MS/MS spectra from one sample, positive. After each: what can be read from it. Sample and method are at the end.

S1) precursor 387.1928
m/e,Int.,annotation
55.055,29,
57.071,183,C4H9+
71.050,186,C4H7O+
73.896,12,
74.097,67,C4H12N+
83.050,268,C5H7O+
91.908,13,
101.060,105,C5H9O2+
147.117,19,
175.015,999,
181.026,18,
219.949,47,
227.046,64,C12H7N2O3+
231.077,126,C12H11N2O3+
272.778,11,
275.067,192,C13H11N2O5+
303.318,19,
331.130,841,C17H19N2O5+ loss of C4H8
331.166,12,
331.177,14,
387.193,36,C21H27N2O5+ (precursor)
What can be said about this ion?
Tentative composition C21H27N2O5+. Confidence 0.75. RT 322 s.

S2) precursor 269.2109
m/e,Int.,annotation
55.055,116,C4H7+
57.034,182,C3H5O+
57.071,99,C4H9+
67.055,140,C5H7+
69.071,59,C5H9+
81.071,373,C6H9+
83.086,102,C6H11+
85.065,66,C5H9O+
85.102,129,C6H13+
93.070,80,C7H9+
95.086,250,C7H11+
97.101,64,C7H13+
107.085,55,C8H11+
109.102,137,C8H13+
113.096,92,C7H13O+
121.101,128,C9H13+
123.117,129,C9H15+
125.096,248,C8H13O+
135.118,56,C10H15+
141.128,345,C9H17O+
155.107,999,C9H15O2+
221.829,135,
223.205,207,
269.209,220,C16H29O3+ (precursor)
Annotation?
Tentatively the lipid FA 16:2;O (C16H28O3, [M+H]+). Confidence 0.54. RT 323 s.

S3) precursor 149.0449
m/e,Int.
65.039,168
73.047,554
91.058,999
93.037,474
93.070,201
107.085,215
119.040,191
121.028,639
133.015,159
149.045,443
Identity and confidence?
Unknown. RT 325 s.

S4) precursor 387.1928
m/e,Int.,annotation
55.055,32,
57.071,173,C4H9+
71.050,191,C4H7O+
74.097,227,C4H12N+
83.050,289,C5H7O+
101.060,87,C5H9O2+
175.016,999,
181.027,32,
222.788,60,
227.045,50,C12H7N2O3+
231.078,115,
233.091,31,
258.897,30,
260.181,33,
275.068,163,C13H11N2O5+
288.680,39,
304.093,29,
331.130,860,C17H19N2O5+ loss of C4H8
344.230,32,
387.197,36,C21H27N2O5+ (precursor)
Best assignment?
Tentative composition C21H27N2O5+. Confidence 0.75. RT 327 s.

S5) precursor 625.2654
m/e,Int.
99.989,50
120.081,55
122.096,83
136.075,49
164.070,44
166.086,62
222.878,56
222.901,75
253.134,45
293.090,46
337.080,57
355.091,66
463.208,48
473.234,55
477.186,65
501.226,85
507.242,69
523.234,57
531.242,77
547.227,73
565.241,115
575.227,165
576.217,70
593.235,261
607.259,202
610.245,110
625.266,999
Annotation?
Ion C35H37N4O7+, likely [M+H]+ of C35H36N4O7; structure open. RT 329 s.

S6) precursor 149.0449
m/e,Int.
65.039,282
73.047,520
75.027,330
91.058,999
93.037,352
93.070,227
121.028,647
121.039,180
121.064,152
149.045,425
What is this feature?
No annotation. RT 331 s.

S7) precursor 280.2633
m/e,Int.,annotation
55.055,368,C4H7+
57.071,367,C4H9+
67.055,526,C5H7+
69.071,809,C5H9+
71.086,212,C5H11+
81.070,999,C6H9+
83.086,684,C6H11+
91.055,135,C7H7+
93.070,257,C7H9+
95.086,981,C7H11+
97.102,463,C7H13+
100.076,187,C5H10NO+
105.070,166,C8H9+
107.086,184,C8H11+
109.101,659,C8H13+
114.092,143,C6H12NO+
119.086,178,C9H11+
121.101,299,C9H13+
123.117,226,C9H15+
133.101,286,C10H13+
135.117,157,C10H15+
137.132,144,C10H17+
147.117,206,C11H15+
149.132,149,C11H17+
221.273,149,
245.226,325,C18H29+ loss of H2O + NH3
263.236,389,
280.264,178,C18H34NO+ (precursor)
Annotation?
Tentatively the lipid FA 18:2 amide (C18H33NO, [M+H]+). Confidence 0.66. RT 332 s.

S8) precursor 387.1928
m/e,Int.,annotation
57.070,125,C4H9+
71.050,144,C4H7O+
74.097,42,C4H12N+
83.049,257,C5H7O+
101.060,109,C5H9O2+
119.004,33,
175.015,999,
223.273,89,
227.046,51,C12H7N2O3+
231.077,124,C12H11N2O3+
262.751,36,
275.067,166,C13H11N2O5+
331.130,900,C17H19N2O5+ loss of C4H8
387.193,63,C21H27N2O5+ (precursor)
What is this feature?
Tentative composition C21H27N2O5+. Confidence 0.75. RT 332 s.

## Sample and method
Organism or sample type: Synechococcus elongatus
Instrument: Q Exactive HF
Sample metadata: extract: ethyl acetate, resuspended in 50% methanol; material: cell extract; treatment: no protein control; genotype: cutA knockout
Data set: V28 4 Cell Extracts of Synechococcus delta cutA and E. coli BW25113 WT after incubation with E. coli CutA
Keywords: Pulldown, CutA
Accession: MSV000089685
